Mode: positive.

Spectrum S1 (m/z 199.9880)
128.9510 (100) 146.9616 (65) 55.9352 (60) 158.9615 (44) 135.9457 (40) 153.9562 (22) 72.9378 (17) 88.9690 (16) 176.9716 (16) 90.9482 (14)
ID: Reads as inorganic or metal-containing ion. Estimated probability 0.80. Retention 0.6 min.

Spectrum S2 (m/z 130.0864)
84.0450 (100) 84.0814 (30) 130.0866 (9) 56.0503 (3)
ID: Tentatively Pipecolic acid, O=C(O)C1CCCCN1 (C6H11NO2, [M+H]+). Class: Carboxylic acids and derivatives. Estimated probability 0.69. Retention 0.4 min.
Possible structures for C6H11NO2 [M+H]+ (probability): Pipecolic acid, O=C(O)C1CCCCN1: 69% | something else: 31%
Annotated peaks: 84.0450 C4H6NO+ | 84.0814 C5H10N+ | 130.0866 precursor

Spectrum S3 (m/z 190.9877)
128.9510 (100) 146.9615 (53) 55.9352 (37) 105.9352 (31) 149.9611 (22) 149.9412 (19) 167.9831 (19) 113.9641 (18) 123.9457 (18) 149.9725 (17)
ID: Reads as inorganic or metal-containing ion. Estimated probability 0.80. Retention 0.6 min.

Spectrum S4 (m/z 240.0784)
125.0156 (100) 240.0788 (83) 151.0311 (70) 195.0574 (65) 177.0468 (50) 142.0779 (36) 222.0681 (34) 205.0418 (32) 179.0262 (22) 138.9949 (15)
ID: [M+H]+ of C12H14ClNO2, probably Hydroxynorketamine, NC1(c2ccccc2Cl)CCCC(O)C1=O. Class: Benzene and substituted derivatives. Estimated probability 0.72. Retention 0.5 min.
Possible structures for C12H14ClNO2 [M+H]+ (probability): Hydroxynorketamine, NC1(c2ccccc2Cl)CCCC(O)C1=O: 72% | 2-amino-2-(2-chlorophenyl)-5-hydroxycyclohexan-1-one, NC1(c2ccccc2Cl)CCC(O)CC1=O: 5% | something else: 23%
Annotated peaks: 125.0156 C7H6Cl+ chlorobenzyl | 138.9949 C7H4ClO+ | 142.0779 C11H10+• | 151.0311 C9H8Cl+ | 177.0468 C11H10Cl+ | 179.0262 C10H8ClO+ | 195.0574 C11H12ClO+ | 205.0418 C12H10ClO+ | 222.0681 C12H13ClNO+ | 240.0788 precursor

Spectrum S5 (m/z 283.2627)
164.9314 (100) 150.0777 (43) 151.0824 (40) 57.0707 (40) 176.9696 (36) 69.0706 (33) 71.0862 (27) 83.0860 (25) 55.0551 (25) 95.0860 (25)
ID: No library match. No confident formula. Small ions: 95.0860 C7H11+, 83.0860 C6H11+, 71.0862 C5H11+, 69.0706 C5H9+, 57.0707 C4H9+, 55.0551 C4H7+. Retention 0.5 min.

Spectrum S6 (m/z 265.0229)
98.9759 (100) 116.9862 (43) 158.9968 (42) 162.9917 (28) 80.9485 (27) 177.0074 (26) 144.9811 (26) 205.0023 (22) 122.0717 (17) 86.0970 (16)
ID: Reads as calcium adduct ion (CaC7H13O8+). This scan alone may not settle the call. Estimated probability 0.90. Retention 0.5 min.

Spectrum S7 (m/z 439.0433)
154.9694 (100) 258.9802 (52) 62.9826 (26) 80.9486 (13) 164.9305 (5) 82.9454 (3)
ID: Reads as inorganic or metal-containing ion. Estimated probability 0.80. Retention 0.4 min.

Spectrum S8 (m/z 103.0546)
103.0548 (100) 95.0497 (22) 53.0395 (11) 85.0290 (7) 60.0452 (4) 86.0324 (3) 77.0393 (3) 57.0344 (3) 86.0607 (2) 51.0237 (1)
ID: Ion formula C8H7+; adduct and structure open. This scan alone may not settle the call. Retention 0.5 min.

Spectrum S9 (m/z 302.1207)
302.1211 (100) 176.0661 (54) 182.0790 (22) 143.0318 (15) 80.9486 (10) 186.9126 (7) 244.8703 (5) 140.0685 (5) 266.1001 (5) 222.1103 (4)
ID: Likely formula C11H21NO7 ([M+Na]+, ion C11H21NNaO7+). Retention 0.4 min.

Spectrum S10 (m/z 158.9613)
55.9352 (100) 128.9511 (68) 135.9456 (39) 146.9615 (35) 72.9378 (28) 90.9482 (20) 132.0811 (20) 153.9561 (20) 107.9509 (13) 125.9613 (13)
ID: Reads as inorganic or metal-containing ion. Estimated probability 0.80. Retention 0.6 min.

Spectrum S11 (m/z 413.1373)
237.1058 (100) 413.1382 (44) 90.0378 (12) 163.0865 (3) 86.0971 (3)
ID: Likely formula C18H24N2O7S ([M+H]+, ion C18H25N2O7S+). Class: Organooxygen compounds. Estimated probability 0.77. Retention 0.5 min.
Possible structures for C18H24N2O7S [M+H]+ (probability): Cc1cc(OC2OC(C(=O)O)C(O)C(O)C2O)cc(C)c1NC1=NCCCS1: 28% | Cc1ccc(OC2OC(C(=O)O)C(O)C(O)C2O)c(C)c1NC1=NCCCS1: 26% | something else: 46%
Annotated peaks: 90.0378 C3H8NS+ | 237.1058 C12H17N2OS+ | 413.1382 precursor

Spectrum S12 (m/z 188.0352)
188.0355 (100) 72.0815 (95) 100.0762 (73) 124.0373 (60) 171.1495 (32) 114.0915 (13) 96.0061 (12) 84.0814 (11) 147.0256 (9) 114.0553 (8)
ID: [M+Na]+ of C5H11NO3S, probably Methionine sulfoxide, C[S+]([O-])CCC(N)C(=O)O. Estimated probability 0.84. Retention 0.4 min.
Possible structures for C5H11NO3S [M+Na]+ (probability): Methionine sulfoxide, C[S+]([O-])CCC(N)C(=O)O: 84% | something else: 16%
Annotated peaks: 72.0815 C4H10N+ | 84.0814 C5H10N+ | 96.0061 C2H3NNaO2+ | 100.0762 C5H10NO+ | 114.0553 C5H8NO2+ | 124.0373 C4H7NNaO2+ | 188.0355 precursor

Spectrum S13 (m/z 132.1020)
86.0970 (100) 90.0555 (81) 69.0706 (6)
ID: Tentatively Leucine, CC(C)CC(N)C(=O)O or a related isomer (C6H13NO2, [M+H]+). Class: Carboxylic acids and derivatives. Estimated probability 0.55. Retention 0.3 min.
Possible structures for C6H13NO2 [M+H]+ (probability): Leucine, CC(C)CC(N)C(=O)O: 55% | Isoleucine, CCC(C)C(N)C(=O)O: 6% | something else: 39%
Annotated peaks: 69.0706 C5H9+ | 86.0970 C5H12N+ | 90.0555 C3H8NO2+

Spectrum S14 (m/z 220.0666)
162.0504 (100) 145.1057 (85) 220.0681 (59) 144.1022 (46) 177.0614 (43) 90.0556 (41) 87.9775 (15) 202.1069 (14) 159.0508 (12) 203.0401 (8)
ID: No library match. No confident formula. Losses from the precursor: HNCO to 177.0614. Retention 0.4 min.

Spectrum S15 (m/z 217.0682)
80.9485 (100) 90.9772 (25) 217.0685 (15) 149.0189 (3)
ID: Reads as inorganic or metal-containing ion. This scan alone may not settle the call. Estimated probability 0.78. Retention 0.3 min.

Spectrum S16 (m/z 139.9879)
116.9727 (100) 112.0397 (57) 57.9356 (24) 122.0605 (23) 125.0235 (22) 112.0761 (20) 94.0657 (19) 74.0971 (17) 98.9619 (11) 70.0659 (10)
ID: Reads as inorganic or metal-containing ion. This scan alone may not settle the call. Estimated probability 0.78. Retention 0.6 min.

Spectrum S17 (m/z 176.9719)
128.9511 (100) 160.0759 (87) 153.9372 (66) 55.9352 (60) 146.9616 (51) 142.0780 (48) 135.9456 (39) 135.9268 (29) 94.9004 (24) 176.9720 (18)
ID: Reads as inorganic or metal-containing ion. Estimated probability 0.80. Retention 0.6 min.

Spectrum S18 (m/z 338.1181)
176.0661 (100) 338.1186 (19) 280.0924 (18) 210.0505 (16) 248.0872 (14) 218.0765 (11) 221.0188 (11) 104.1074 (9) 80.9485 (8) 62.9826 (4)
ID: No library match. No confident formula. Losses from the precursor: C6H10O5 to 176.0661. Small ions: 104.1074 C5H14NO+. Retention 0.5 min.

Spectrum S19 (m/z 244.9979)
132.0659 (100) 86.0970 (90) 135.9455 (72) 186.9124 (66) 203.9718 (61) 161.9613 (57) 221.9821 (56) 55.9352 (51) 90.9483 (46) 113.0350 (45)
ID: Reads as inorganic or metal-containing ion. Estimated probability 0.80. Retention 0.5 min.

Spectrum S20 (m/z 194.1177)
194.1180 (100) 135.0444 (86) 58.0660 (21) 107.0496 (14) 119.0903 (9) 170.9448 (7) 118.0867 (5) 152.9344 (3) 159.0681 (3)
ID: Likely formula C11H16NO2 ([M]+, ion C11H16NO2+). Estimated probability 0.85. Retention 0.5 min.
Possible structures for C11H16NO2 [M]+ (probability): (4-carboxyphenyl)methyl-trimethylazanium, C[N+](C)(C)Cc1ccc(C(=O)O)cc1: 57% | (3-carboxyphenyl)methyl-trimethylazanium, C[N+](C)(C)Cc1cccc(C(=O)O)c1: 6% | something else: 37%
Annotated peaks: 58.0660 C3H8N+ | 107.0496 C7H7O+ | 118.0867 C5H12NO2+ | 135.0444 C8H7O2+ | 194.1180 precursor

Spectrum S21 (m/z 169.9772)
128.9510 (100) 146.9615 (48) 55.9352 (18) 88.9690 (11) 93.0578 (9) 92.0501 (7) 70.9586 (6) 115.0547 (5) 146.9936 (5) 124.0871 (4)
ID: Reads as inorganic or metal-containing ion. Estimated probability 0.80. Retention 0.6 min.

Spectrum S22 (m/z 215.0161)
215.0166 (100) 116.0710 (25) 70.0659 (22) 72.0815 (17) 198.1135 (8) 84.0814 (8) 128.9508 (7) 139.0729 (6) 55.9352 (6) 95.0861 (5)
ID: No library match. No confident formula. Retention 0.6 min.

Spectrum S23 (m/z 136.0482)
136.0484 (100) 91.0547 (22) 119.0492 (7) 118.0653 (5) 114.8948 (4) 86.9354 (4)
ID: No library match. No confident formula. Retention 0.3 min.

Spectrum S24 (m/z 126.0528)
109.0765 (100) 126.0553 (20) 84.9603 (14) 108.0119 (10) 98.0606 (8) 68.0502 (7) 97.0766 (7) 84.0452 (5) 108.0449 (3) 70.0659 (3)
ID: Best ion formula, uncertain: C6H8NO2+. Some main peaks are unassigned, so the spectrum may be mixed. Retention 0.4 min.

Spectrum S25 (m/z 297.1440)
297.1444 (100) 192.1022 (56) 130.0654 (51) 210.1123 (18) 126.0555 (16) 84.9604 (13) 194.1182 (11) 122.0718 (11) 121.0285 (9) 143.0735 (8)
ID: Likely formula C14H20N2O5 ([M+H]+, ion C14H21N2O5+). Class: Carboxylic acids and derivatives. This scan alone may not settle the call. Estimated probability 0.90. Retention 0.6 min.
Possible structures for C14H20N2O5 [M+H]+ (probability): CC(=O)NC(CCCCn1cc(O)c(=O)cc1C)C(=O)O (in silico): 7% | CC(=O)NC(CCCCn1ccc(=O)c(O)c1C)C(=O)O (in silico): 5% | CC(=O)NC(CCCCNCC(=O)c1ccco1)C(=O)O (in silico): 4% | something else: 84%
Annotated peaks: 121.0285 C7H5O2+ | 126.0555 C6H8NO2+ | 130.0654 C9H8N+ | 143.0735 C10H9N+• | 192.1022 C11H14NO2+ | 194.1182 C11H16NO2+ | 297.1444 precursor

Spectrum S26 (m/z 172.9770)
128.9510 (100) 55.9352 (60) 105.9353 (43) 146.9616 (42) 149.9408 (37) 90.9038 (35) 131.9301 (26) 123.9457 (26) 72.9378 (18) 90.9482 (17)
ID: Reads as inorganic or metal-containing ion. Estimated probability 0.80. Retention 0.5 min.

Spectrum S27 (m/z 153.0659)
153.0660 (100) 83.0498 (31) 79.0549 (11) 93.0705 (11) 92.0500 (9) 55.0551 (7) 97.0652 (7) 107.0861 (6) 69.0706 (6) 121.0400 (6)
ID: Likely formula C7H8N2O2 ([M+H]+, ion C7H9N2O2+). Estimated probability 0.83. Retention 0.5 min.
Annotated peaks: 55.0551 C4H7+ | 69.0706 C5H9+ | 79.0549 C6H7+ | 83.0498 C5H7O+ | 92.0500 C6H6N+ | 97.0652 C6H9O+ | 121.0400 C6H5N2O+ | 153.0660 precursor

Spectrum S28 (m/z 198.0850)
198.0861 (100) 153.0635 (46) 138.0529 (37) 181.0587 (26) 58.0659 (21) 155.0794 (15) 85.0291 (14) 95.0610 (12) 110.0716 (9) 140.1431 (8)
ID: [M+Na]+ of C6H13N3O3, probably Citrulline, NC(=O)NCCCC(N)C(=O)O. Class: Carboxylic acids and derivatives. Estimated probability 0.81. Retention 0.5 min.
Possible structures for C6H13N3O3 [M+Na]+ (probability): Citrulline, NC(=O)NCCCC(N)C(=O)O: 81% | something else: 19%
Annotated peaks: 58.0659 C3H8N+ | 85.0291 C4H5O2+ | 95.0610 C5H7N2+ | 110.0716 C5H8N3+ | 138.0529 C5H9NNaO2+ | 153.0635 C5H10N2NaO2+ | 155.0794 C5H12N2NaO2+ | 181.0587 C6H10N2NaO3+ | 198.0861 precursor

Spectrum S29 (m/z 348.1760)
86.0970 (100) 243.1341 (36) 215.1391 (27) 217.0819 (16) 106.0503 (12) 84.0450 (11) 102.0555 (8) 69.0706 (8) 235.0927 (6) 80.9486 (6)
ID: Tentatively Ile-Glu-Ser, CCC(C)C(N)C(=O)NC(CCC(=O)O)C(=O)NC(CO)C(=O)O or a related isomer (C14H25N3O7, [M+H]+). Class: Polypeptides. Estimated probability 0.57. Retention 0.5 min.
Possible structures for C14H25N3O7 [M+H]+ (probability): Ile-Glu-Ser, CCC(C)C(N)C(=O)NC(CCC(=O)O)C(=O)NC(CO)C(=O)O: 57% | Leu-Glu-Ser, CC(C)CC(N)C(=O)NC(CCC(=O)O)C(=O)NC(CO)C(=O)O: 5% | something else: 38%
Annotated peaks: 69.0706 C5H9+ | 84.0450 C4H6NO+ | 86.0970 C5H12N+ | 102.0555 C4H8NO2+ | 106.0503 C3H8NO3+ | 215.1391 C10H19N2O3+ | 217.0819 C8H13N2O5+ | 235.0927 C8H15N2O6+ | 243.1341 C11H19N2O4+

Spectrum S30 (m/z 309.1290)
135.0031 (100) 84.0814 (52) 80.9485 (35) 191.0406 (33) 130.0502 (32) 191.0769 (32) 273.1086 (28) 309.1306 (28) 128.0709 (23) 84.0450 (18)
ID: Likely formula C11H20N2O8 ([M+H]+, ion C11H21N2O8+). Retention 0.4 min.

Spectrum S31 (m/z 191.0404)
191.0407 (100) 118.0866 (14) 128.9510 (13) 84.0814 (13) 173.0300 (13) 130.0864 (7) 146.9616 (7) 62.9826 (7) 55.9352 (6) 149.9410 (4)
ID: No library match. No confident formula. Losses from the precursor: H2O to 173.0300. Retention 0.5 min.

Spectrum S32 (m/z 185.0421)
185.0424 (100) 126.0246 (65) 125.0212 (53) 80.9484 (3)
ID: Best ion formula, uncertain: C6H10NaO5+. Another ion of the same compound would help confirm this. Retention 0.3 min.

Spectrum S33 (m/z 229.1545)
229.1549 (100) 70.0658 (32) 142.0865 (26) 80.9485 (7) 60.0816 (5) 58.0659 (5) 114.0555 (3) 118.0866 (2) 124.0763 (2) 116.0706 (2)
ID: Tentatively Tmap, CC(C(=O)N1CCCC1C(=O)[O-])[N+](C)(C)C (C11H21N2O3, [M]+). Class: Carboxylic acids and derivatives. Estimated probability 0.68. Retention 0.4 min.
Possible structures for C11H20N2O3 [M]+ (probability): Tmap, CC(C(=O)N1CCCC1C(=O)[O-])[N+](C)(C)C: 68% | something else: 32%
Annotated peaks: 58.0659 C3H8N+ | 60.0816 C3H10N+ | 70.0658 C4H8N+ | 114.0555 C5H8NO2+ | 116.0706 C5H10NO2+ | 118.0866 C5H12NO2+ | 124.0763 C7H10NO+ | 142.0865 C7H12NO2+ | 229.1549 precursor

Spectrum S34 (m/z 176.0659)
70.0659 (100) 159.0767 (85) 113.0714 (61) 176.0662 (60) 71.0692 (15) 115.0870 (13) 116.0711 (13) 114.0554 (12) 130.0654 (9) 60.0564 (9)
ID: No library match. No confident formula. Small ions: 113.0714 C5H9N2O+. Retention 0.5 min.

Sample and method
Species: Mus musculus
Instrument: Q Exactive Plus
Study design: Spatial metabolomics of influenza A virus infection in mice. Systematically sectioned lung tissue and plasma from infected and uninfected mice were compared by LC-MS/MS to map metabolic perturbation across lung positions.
Sample: method: C8 reverse phase, positive polarity, ddMS2, Q Exactive Plus; treatment: uninfected control; latitude and longitude as deposited: 35.19 N, 97.44 W; health: healthy; extract: methanol-water then dichloromethane-methanol; material: plasma
Dataset: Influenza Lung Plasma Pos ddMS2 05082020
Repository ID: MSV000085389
